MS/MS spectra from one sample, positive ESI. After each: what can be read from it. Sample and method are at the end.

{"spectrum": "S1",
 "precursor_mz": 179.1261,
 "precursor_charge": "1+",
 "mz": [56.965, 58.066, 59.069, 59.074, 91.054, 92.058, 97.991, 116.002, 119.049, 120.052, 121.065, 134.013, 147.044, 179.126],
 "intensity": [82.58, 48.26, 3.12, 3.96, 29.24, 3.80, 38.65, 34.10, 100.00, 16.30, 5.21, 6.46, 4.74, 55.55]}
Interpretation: The ion is C11H16NO+. The selected precursor is its M+1 isotope peak. It comes off at 3.2 min.

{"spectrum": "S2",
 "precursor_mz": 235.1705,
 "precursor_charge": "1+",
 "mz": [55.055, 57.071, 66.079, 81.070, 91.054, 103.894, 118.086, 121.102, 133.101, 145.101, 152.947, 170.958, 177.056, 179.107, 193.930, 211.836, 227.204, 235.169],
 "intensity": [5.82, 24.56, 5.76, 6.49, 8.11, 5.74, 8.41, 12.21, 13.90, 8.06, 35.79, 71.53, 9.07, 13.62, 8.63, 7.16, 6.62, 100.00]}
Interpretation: Ion formula probably C15H23O2+. This scan alone may not settle the call. It comes off at 3.6 min.

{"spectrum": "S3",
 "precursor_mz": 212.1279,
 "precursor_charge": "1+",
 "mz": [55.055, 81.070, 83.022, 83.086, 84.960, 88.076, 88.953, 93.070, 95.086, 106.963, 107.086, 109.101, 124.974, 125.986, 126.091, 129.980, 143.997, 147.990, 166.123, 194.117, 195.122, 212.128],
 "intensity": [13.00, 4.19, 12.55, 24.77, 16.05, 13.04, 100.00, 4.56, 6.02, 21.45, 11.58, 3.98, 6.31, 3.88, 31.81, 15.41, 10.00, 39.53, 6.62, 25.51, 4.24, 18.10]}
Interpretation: Ion formula probably C11H18NO3+. Some main peaks are unassigned, so the spectrum may be mixed. It comes off at 4.4 min.

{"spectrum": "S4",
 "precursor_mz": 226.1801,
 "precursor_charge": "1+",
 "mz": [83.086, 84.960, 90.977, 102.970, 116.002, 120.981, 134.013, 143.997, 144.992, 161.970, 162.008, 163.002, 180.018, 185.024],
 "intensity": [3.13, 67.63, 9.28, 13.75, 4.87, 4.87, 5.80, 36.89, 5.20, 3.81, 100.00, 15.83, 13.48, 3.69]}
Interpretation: Ion formula probably C13H24NO2+. This scan alone may not settle the call. Some main peaks are unassigned, so the spectrum may be mixed. It comes off at 3.9 min.

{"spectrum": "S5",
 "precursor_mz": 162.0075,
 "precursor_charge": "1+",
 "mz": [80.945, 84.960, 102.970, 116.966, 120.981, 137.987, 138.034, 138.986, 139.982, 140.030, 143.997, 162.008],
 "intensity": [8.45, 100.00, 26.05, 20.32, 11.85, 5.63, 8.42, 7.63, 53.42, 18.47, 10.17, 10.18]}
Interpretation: Reads as inorganic or metal-containing ion. It comes off at 2.9 min.

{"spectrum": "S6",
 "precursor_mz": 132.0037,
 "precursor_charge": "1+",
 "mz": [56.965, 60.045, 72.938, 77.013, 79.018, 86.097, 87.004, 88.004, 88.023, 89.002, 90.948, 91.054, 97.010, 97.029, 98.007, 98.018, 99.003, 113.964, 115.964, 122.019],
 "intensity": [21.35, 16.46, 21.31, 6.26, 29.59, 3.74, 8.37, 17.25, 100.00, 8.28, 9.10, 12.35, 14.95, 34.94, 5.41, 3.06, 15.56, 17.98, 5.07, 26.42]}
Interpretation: Unknown. It comes off at 2.3 min.

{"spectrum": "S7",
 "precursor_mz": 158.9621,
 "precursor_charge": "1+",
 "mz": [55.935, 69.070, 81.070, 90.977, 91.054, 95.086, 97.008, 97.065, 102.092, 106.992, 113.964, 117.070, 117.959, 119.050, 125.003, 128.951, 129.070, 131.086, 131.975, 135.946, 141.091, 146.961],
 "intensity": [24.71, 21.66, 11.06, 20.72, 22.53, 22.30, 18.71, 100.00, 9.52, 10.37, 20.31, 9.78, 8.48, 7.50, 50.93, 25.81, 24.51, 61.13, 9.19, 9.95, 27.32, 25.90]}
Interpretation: Likely iron adduct ion: FeC3H5NO3+. It comes off at 4.6 min.

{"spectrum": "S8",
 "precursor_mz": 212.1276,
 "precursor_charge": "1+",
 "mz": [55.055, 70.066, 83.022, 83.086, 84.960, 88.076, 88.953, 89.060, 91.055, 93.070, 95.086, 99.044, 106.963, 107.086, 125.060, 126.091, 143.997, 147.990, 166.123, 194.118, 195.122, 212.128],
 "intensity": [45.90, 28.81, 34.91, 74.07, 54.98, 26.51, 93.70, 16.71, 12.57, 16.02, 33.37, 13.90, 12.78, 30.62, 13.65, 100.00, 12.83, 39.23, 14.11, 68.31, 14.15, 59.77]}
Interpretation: Ion formula probably C11H18NO3+. It comes off at 2.2 min.
Assigned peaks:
55.055: C4H7+ loss of C7H11NO3
70.066: C4H8N+ loss of C7H10O3
83.086: C6H11+ loss of C5H7NO3
88.076: C4H10NO+ loss of C7H8O2
91.055: C7H7+ loss of C4H11NO3
93.070: C7H9+ loss of C4H9NO3
95.086: C7H11+ loss of C4H7NO3
99.044: C5H7O2+ loss of C6H11NO
107.086: C8H11+ loss of C3H7NO3
125.060: C7H9O2+ loss of C4H9NO
126.091: C7H12NO+ loss of C4H6O2
166.123: C10H16NO+ loss of CH2O2
194.118: C11H16NO2+ loss of H2O
212.128: precursor

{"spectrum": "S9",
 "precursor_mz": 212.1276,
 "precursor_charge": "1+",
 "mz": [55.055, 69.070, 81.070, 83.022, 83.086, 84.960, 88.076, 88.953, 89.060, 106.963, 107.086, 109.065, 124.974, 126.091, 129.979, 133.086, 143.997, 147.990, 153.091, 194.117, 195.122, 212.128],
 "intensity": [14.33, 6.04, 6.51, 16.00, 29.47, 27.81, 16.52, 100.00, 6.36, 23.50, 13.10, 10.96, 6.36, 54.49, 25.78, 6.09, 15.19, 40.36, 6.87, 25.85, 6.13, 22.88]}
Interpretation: Ion formula probably C11H18NO3+. Some main peaks are unassigned, so the spectrum may be mixed. It comes off at 3.3 min.

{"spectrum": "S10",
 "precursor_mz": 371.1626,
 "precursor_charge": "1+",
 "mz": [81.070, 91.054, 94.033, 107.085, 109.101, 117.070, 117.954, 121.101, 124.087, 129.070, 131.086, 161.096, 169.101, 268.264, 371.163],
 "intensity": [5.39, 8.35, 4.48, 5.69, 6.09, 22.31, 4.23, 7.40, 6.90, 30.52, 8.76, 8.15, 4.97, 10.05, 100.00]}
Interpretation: Ion formula probably C20H28KO4+. This ion alone may not settle the call. It comes off at 5.1 min.
Assigned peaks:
81.070: C6H9+
91.054: C7H7+
107.085: C8H11+
109.101: C8H13+
117.070: C9H9+
121.101: C9H13+
129.070: C10H9+
131.086: C10H11+
161.096: C11H13O+
169.101: C13H13+
371.163: precursor

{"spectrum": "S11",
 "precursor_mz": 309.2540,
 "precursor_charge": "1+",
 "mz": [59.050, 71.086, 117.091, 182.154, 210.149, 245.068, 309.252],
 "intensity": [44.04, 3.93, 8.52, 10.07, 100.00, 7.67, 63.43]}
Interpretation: Ranked ion formulas (unconfirmed): C18H33N2O2+ 0.64. The first would be C18H32N2O2 as [M+H]+. Assuming C18H33N2O2+: peaks explained: 210.149 C12H20NO2+, 182.154 C11H20NO+, 117.091 C6H13O2+, 59.050 C3H7O+. It comes off at 3.9 min.

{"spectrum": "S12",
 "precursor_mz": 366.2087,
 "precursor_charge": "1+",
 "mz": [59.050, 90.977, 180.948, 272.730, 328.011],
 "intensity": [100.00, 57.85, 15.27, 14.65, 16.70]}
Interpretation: Ion formula probably C20H32NO3S+. This ion alone may not settle the call. It comes off at 4.8 min.

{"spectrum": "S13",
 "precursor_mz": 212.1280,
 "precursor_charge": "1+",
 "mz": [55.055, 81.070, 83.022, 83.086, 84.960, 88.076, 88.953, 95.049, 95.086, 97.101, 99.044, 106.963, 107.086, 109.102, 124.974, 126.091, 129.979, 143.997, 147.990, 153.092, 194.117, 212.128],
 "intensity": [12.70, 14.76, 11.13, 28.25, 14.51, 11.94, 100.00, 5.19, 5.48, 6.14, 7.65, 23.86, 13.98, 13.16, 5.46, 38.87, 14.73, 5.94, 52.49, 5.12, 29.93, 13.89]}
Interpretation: Ion formula probably C11H18NO3+. Some main peaks are unassigned, so the spectrum may be mixed. It comes off at 4.7 min.

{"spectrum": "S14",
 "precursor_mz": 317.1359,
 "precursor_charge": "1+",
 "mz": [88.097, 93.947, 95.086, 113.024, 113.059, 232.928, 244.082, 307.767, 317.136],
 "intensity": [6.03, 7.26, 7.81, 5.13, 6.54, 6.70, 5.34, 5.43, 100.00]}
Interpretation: The ion is C16H22NaO5+. This scan alone may not settle the call. It comes off at 4.6 min.

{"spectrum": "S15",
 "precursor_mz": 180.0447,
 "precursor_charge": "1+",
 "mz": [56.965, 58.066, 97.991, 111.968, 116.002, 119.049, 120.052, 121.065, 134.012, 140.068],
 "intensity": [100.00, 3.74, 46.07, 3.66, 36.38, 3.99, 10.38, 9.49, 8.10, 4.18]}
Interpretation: Likely calcium adduct ion: CaC6H10N3O+. It comes off at 3.2 min.

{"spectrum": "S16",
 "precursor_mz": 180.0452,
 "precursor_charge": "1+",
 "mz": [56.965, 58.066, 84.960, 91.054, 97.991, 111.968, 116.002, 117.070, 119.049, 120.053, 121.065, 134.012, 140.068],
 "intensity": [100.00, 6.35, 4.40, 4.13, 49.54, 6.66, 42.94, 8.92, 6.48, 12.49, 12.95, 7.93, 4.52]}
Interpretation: Likely calcium adduct ion: CaC6H10N3O+. It comes off at 2.5 min.

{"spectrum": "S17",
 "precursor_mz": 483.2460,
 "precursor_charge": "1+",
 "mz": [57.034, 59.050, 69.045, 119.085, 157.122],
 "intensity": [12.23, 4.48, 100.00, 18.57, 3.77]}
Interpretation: Low-mass fragments fit 69.045 C3H5N2+, 57.034 C3H5O+. It comes off at 4.9 min.

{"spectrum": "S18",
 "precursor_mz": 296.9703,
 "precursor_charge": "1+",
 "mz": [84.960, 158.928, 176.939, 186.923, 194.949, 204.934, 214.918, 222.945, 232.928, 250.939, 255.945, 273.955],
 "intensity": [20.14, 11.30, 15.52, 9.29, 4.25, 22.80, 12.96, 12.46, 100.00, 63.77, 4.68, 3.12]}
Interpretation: Reads as inorganic or metal-containing ion. It comes off at 4.7 min.

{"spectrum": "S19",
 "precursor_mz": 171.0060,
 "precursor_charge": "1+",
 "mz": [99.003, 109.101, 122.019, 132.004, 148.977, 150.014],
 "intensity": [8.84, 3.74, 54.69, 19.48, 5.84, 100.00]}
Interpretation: Ion formula probably C8H4NaO3+. This ion alone may not settle the call. Some main peaks are unassigned, so the spectrum may be mixed. It comes off at 3.5 min.

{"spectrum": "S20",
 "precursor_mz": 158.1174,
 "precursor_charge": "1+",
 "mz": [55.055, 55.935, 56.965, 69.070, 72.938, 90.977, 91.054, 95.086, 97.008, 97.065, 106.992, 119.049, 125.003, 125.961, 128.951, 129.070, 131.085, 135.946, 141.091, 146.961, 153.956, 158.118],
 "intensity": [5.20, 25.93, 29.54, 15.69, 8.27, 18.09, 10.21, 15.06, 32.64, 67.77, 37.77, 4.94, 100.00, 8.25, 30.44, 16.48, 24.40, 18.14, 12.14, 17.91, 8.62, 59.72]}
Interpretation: Ion formula probably C8H16NO2+. This scan alone may not settle the call. Some main peaks are unassigned, so the spectrum may be mixed. It comes off at 3.8 min.

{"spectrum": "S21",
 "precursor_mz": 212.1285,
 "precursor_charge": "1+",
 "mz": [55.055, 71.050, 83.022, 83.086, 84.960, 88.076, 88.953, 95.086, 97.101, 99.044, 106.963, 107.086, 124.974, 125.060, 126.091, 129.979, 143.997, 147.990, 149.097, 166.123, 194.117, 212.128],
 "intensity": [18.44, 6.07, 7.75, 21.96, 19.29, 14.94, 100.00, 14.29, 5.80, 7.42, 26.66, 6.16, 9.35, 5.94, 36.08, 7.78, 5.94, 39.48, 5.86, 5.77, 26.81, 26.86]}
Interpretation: Ion formula probably C11H18NO3+. Some main peaks are unassigned, so the spectrum may be mixed. It comes off at 4.0 min.

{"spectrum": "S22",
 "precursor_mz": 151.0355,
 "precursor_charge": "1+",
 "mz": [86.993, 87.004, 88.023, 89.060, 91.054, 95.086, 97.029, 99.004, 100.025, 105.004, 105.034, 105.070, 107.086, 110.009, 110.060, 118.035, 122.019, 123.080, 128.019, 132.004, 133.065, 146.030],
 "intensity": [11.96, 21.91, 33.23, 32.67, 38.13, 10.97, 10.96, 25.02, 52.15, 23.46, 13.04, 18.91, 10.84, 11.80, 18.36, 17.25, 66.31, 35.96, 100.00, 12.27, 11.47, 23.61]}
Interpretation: Unassigned. It comes off at 2.2 min.

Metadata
Organism or sample type: Homo sapiens
MS platform: Q Exactive
Sample metadata: material: standard mix of compounds; method: C18 positive ESI, Q Exactive; run type: standard
Dataset: Amerindians UrbanizationGradient
Keywords: feces, urine, skin, urban
MassIVE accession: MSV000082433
